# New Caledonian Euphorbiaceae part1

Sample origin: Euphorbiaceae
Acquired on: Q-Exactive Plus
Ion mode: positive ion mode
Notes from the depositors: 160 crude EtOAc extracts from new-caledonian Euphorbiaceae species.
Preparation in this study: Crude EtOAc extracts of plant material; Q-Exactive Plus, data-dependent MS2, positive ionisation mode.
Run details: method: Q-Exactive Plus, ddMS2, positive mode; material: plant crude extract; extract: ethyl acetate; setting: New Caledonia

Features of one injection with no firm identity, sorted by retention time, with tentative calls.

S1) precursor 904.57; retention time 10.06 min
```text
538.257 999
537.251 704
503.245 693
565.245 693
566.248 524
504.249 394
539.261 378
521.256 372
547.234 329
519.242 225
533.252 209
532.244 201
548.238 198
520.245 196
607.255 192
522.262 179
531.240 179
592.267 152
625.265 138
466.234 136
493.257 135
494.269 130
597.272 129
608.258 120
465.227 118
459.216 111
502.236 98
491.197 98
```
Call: Tentative composition C55H75N4O7+. Class: Tetrapyrroles and derivatives. The selected precursor is its M+1 isotope peak.

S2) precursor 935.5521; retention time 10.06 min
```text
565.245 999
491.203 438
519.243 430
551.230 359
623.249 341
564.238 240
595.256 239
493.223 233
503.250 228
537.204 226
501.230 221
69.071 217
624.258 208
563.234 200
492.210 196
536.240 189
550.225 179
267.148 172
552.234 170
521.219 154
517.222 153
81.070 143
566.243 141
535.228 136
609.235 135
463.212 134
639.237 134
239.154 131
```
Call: Low-mass fragments fit 81.070 C6H9+, 69.071 C5H9+.

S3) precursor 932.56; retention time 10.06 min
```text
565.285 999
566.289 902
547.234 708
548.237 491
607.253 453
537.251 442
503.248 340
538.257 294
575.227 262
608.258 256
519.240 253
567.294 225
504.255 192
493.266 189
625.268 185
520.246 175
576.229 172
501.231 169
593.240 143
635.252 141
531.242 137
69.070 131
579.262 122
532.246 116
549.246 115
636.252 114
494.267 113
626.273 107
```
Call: Low-mass fragments fit 69.070 C5H9+.

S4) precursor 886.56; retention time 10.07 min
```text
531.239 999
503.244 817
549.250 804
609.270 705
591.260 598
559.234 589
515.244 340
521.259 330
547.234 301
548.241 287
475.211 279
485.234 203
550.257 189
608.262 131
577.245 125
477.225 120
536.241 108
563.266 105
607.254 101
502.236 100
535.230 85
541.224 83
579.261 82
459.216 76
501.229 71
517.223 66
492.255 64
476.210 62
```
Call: Tentative composition C55H73N4O6+. Class: Tetrapyrroles and derivatives. The selected precursor is its M+1 isotope peak.

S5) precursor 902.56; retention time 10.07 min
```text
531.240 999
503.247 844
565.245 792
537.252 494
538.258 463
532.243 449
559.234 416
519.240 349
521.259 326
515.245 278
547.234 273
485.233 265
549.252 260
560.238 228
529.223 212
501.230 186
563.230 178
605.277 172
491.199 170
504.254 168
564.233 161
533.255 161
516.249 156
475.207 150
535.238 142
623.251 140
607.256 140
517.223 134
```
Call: Not annotated.

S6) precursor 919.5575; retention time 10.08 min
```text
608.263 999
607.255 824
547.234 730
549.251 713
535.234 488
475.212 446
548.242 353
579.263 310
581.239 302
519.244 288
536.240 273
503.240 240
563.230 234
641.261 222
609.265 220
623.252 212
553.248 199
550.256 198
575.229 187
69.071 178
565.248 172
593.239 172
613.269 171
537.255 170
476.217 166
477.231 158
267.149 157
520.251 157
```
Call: Low-mass fragments fit 69.071 C5H9+.

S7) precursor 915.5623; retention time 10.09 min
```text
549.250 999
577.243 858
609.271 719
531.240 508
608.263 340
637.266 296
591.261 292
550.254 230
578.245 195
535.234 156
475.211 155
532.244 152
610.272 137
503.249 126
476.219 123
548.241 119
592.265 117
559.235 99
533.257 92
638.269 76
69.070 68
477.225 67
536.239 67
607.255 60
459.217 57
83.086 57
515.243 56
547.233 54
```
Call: Low-mass fragments fit 83.086 C6H11+, 69.070 C5H9+.

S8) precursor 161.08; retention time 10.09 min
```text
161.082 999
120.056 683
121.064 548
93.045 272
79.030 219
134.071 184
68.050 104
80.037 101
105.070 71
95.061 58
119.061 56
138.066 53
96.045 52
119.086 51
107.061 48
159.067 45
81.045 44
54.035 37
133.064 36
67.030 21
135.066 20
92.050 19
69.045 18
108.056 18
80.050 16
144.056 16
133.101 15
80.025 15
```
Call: Low-mass fragments fit 107.061 C6H7N2+, 96.045 C5H6NO+, 95.061 C5H7N2+, 93.045 C5H5N2+, 81.045 C4H5N2+, 79.030 C4H3N2+, 68.050 C4H6N+, 54.035 C3H4N+.
